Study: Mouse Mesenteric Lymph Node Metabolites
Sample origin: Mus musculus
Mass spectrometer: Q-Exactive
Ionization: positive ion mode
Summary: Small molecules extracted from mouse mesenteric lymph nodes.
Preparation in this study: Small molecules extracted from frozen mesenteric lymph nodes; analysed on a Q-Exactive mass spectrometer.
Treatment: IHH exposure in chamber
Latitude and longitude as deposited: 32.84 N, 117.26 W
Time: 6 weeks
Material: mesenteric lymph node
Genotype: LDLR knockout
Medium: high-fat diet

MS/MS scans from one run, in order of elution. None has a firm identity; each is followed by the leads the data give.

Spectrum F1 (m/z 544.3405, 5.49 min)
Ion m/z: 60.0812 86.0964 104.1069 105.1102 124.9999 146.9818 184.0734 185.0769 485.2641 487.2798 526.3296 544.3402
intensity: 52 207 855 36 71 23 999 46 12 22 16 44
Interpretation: Tentatively the lipid LPC 20:4 (C28H50NO7P, [M+H]+).
Peak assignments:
  544.3402 precursor
  184.0734 C5H15NO4P+
  124.9999 C2H6O4P+
  104.1069 C5H14NO+
  86.0964 C5H12N+
  60.0812 C3H10N+

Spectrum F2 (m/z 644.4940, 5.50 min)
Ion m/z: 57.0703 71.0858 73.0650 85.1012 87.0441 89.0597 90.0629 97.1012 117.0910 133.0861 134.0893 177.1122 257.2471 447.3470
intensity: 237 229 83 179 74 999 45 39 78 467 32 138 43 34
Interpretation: [M+NH4]+ of C32H66O11; a weak lead is CCCCCCCCCCCCOCCOCCOCCOCCOCCOCCOCCOCCOCCOCCO or something close to it. Likely class: Organooxygen compounds.
Ranked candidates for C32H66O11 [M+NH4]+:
  CCCCCCCCCCCCOCCOCCOCCOCCOCCOCCOCCOCCOCCOCCO 0.54
  not listed 0.46
Peak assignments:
  257.2471 C16H33O2+
  177.1122 C8H17O4+
  133.0861 C6H13O3+
  117.0910 C6H13O2+
  89.0597 C4H9O2+
  87.0441 C4H7O2+
  85.1012 C6H13+
  73.0650 C4H9O+
  71.0858 C5H11+
  57.0703 C4H9+

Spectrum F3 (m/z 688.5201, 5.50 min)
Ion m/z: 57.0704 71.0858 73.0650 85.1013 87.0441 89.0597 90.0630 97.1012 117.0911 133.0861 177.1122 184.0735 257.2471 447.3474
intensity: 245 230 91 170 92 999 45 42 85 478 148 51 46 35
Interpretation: [M+NH4]+ of C34H70O12; a weak lead is CCCCCCCCCCCCOCCOCCOCCOCCOCCOCCOCCOCCOCCOCCOCCO or something close to it. Likely class: Organooxygen compounds.
Ranked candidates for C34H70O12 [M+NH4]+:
  CCCCCCCCCCCCOCCOCCOCCOCCOCCOCCOCCOCCOCCOCCOCCO 0.57
  not listed 0.43
Peak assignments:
  257.2471 C16H33O2+
  177.1122 C8H17O4+
  133.0861 C6H13O3+
  117.0911 C6H13O2+
  97.1012 C7H13+
  89.0597 C4H9O2+
  87.0441 C4H7O2+
  85.1013 C6H13+
  73.0650 C4H9O+
  71.0858 C5H11+
  57.0704 C4H9+

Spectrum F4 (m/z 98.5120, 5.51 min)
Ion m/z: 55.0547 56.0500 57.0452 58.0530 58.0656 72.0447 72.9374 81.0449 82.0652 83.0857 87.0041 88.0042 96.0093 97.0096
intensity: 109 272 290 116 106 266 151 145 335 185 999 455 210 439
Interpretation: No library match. No confident formula.

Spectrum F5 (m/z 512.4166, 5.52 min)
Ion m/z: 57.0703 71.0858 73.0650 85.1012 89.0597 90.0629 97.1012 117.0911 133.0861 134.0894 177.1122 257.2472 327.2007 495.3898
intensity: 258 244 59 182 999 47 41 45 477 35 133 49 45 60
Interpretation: [M+NH4]+ of C26H54O8; a weak lead is Dodecylheptaglycol, CCCCCCCCCCCCOCCOCCOCCOCCOCCOCCOCCO or something close to it. Likely class: Organooxygen compounds.
Ranked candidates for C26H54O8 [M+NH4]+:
  Dodecylheptaglycol, CCCCCCCCCCCCOCCOCCOCCOCCOCCOCCOCCO 0.54
  not listed 0.46
Peak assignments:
  495.3898 C26H55O8+
  327.2007 C14H31O8+
  257.2472 C16H33O2+
  177.1122 C8H17O4+
  133.0861 C6H13O3+
  117.0911 C6H13O2+
  97.1012 C7H13+
  89.0597 C4H9O2+
  85.1012 C6H13+
  73.0650 C4H9O+
  71.0858 C5H11+
  57.0703 C4H9+

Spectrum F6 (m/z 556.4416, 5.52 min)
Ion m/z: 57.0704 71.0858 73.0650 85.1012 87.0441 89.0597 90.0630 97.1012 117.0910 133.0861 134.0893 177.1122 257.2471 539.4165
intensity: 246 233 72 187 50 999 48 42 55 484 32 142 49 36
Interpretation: Likely Octaethylene glycol monododecyl ether, CCCCCCCCCCCCOCCOCCOCCOCCOCCOCCOCCOCCO or a close isomer (C28H58O9, [M+NH4]+). Likely class: Organooxygen compounds.
Ranked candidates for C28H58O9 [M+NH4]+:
  Octaethylene glycol monododecyl ether, CCCCCCCCCCCCOCCOCCOCCOCCOCCOCCOCCOCCO 0.74
  not listed 0.26
Peak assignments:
  257.2471 C16H33O2+
  177.1122 C8H17O4+
  133.0861 C6H13O3+
  117.0910 C6H13O2+
  97.1012 C7H13+
  89.0597 C4H9O2+
  87.0441 C4H7O2+
  85.1012 C6H13+
  73.0650 C4H9O+
  71.0858 C5H11+
  57.0704 C4H9+

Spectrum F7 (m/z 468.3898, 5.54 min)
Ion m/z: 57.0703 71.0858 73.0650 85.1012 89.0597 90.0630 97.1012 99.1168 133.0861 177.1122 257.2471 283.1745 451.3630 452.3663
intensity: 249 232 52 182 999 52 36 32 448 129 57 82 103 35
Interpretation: [M+NH4]+ of C24H50O7; a weak lead is Hexaethylene glycol monododecyl ether, CCCCCCCCCCCCOCCOCCOCCOCCOCCOCCO or something close to it. Likely class: Organooxygen compounds.
Ranked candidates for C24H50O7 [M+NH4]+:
  Hexaethylene glycol monododecyl ether, CCCCCCCCCCCCOCCOCCOCCOCCOCCOCCO 0.57
  not listed 0.43
Peak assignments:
  451.3630 C24H51O7+
  283.1745 C12H27O7+
  257.2471 C16H33O2+
  85.1012 C6H13+
  73.0650 C4H9O+
  71.0858 C5H11+
  57.0703 C4H9+

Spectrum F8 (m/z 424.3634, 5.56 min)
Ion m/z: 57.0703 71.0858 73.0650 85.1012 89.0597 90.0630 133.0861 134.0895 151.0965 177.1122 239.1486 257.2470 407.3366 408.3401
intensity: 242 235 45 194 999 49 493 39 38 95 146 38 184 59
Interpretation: [M+NH4]+ of C22H46O6; a weak lead is Laureth-5, CCCCCCCCCCCCOCCOCCOCCOCCOCCO or something close to it. Likely class: Organooxygen compounds.
Ranked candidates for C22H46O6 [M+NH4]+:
  Laureth-5, CCCCCCCCCCCCOCCOCCOCCOCCOCCO 0.69
  CCCCCC(C)CCCCCOCCOCCOCCOCCOCCO 0.07
  CCCCCCCCC(C)CCOCCOCCOCCOCCOCCO 0.06
  CCCCCCC(C)CCCCOCCOCCOCCOCCOCCO 0.03
  not listed 0.15
Peak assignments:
  407.3366 C22H47O6+
  239.1486 C10H23O6+
  85.1012 C6H13+
  73.0650 C4H9O+
  71.0858 C5H11+
  57.0703 C4H9+
